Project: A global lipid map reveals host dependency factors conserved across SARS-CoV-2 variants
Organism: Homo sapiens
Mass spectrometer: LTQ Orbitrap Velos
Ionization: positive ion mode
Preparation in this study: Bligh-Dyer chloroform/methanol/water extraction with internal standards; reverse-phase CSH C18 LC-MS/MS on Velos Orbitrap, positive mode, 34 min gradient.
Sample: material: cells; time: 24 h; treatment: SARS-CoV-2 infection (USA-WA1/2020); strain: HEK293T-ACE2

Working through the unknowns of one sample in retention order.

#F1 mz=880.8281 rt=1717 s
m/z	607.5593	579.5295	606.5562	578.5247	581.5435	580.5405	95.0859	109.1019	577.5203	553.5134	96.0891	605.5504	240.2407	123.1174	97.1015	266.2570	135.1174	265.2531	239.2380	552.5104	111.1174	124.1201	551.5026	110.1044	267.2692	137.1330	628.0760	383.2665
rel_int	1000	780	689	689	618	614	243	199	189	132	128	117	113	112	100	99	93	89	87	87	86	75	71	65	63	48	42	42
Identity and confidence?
Tentative composition C55H108NO6+. The selected precursor is its M+2 isotope peak.

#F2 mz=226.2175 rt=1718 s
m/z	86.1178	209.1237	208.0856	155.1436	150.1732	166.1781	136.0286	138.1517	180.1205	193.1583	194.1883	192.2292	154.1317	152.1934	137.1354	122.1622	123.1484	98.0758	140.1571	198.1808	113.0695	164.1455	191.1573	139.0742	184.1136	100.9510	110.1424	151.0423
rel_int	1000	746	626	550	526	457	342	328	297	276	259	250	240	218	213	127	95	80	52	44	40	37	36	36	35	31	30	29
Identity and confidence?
Tentative composition C14H28NO+. This scan alone may not settle the call. Some main peaks are unassigned, so the spectrum may be mixed.

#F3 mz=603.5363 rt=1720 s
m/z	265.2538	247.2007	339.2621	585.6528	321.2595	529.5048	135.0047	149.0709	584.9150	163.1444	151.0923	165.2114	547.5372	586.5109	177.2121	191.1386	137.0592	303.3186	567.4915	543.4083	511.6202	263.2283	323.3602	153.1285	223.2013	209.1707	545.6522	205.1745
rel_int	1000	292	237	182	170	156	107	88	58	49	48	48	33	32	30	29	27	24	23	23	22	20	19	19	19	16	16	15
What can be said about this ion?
Tentative composition C39H71O4+. Estimated probability 0.84.

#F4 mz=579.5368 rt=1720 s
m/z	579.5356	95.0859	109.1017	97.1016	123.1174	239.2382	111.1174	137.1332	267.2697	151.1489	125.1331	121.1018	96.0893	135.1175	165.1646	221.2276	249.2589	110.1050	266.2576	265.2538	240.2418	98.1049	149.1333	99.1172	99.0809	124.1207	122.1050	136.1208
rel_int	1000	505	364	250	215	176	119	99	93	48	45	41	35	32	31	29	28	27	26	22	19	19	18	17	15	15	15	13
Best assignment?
Tentative composition C37H71O4+.

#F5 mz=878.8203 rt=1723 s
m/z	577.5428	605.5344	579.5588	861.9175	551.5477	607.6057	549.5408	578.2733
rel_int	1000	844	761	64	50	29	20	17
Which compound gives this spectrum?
Tentative composition C55H108NO6+.

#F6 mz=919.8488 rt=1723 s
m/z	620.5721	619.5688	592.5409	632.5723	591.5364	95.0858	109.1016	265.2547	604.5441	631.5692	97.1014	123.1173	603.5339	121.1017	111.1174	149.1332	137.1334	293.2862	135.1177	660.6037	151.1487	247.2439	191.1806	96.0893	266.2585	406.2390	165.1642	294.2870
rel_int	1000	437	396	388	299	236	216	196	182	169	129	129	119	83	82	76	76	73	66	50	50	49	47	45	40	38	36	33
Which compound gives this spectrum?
Low-mass fragments fit 123.1173 C9H15+, 121.1017 C9H13+, 109.1016 C8H13+, 97.1014 C7H13+, 95.0858 C7H11+. No confident formula. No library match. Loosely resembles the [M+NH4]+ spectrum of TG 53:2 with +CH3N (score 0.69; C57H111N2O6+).

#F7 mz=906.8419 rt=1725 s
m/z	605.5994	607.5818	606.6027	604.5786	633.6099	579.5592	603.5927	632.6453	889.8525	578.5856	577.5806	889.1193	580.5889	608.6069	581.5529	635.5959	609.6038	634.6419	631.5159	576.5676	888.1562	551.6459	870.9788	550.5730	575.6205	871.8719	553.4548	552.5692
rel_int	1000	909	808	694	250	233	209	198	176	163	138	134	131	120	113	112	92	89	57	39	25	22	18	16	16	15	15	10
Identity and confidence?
Tentative composition C57H110NO6+. The selected precursor is its M+2 isotope peak.

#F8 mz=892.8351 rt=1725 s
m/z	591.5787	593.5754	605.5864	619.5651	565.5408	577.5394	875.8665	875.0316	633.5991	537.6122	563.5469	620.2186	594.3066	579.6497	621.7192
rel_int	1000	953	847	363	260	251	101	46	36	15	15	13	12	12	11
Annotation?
The ion is C56H110NO6+. This scan alone may not settle the call.

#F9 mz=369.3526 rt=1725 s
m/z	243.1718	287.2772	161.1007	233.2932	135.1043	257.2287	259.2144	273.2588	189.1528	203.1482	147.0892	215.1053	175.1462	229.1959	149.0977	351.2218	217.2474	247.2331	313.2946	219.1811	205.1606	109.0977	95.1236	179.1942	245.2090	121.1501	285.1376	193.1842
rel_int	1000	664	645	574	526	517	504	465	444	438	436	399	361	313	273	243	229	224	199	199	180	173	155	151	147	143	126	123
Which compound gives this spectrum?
Tentative composition C27H45+. This scan alone may not settle the call. Some main peaks are unassigned, so the spectrum may be mixed.

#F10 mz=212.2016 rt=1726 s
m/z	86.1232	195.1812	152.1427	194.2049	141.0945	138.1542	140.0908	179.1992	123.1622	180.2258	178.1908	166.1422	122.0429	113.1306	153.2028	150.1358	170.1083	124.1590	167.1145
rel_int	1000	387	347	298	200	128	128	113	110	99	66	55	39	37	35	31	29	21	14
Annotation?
Tentative composition C13H26NO+. Some main peaks are unassigned, so the spectrum may be mixed.

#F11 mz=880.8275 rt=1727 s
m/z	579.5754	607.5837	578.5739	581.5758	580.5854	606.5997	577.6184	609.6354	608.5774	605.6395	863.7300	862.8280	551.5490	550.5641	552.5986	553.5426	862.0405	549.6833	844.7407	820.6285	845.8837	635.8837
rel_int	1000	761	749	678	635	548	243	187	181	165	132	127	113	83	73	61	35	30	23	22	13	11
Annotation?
Tentative composition C55H108NO6+. The selected precursor is its M+2 isotope peak.

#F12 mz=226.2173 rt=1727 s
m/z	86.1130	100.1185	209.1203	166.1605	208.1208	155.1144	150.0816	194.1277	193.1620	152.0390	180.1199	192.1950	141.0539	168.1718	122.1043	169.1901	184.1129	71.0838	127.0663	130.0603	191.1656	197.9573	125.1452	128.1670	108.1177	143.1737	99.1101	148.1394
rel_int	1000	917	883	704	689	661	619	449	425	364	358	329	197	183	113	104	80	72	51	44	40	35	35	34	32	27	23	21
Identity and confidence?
Tentative composition C14H28NO+. This scan alone may not settle the call. Some main peaks are unassigned, so the spectrum may be mixed.

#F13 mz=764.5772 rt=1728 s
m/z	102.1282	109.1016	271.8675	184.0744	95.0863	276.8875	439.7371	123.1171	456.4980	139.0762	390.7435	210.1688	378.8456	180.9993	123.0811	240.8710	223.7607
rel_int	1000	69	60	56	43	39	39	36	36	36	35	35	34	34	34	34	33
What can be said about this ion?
Low-mass fragments fit 109.1016 C8H13+, 102.1282 C6H16N+. No confident formula. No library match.

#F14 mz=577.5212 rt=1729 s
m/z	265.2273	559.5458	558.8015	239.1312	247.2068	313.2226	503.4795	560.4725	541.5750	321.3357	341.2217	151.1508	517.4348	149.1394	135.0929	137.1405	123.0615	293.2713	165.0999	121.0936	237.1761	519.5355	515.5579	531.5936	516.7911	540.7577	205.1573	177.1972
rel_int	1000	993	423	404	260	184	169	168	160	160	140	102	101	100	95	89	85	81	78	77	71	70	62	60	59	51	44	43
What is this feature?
Tentative composition C37H69O4+. This scan alone may not settle the call. Some main peaks are unassigned, so the spectrum may be mixed.

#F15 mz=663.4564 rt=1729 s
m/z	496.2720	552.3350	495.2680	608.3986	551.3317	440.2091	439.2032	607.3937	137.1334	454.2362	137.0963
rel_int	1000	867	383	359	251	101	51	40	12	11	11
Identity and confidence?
Likely Tris(2,4-di-tert-butylphenyl)phosphate, CC(C)(C)c1ccc(OP(=O)(Oc2ccc(C(C)(C)C)cc2C(C)(C)C)Oc2ccc(C(C)(C)C)cc2C(C)(C)C)c(C(C)(C)C)c1 (C42H63O4P, [M+H]+).
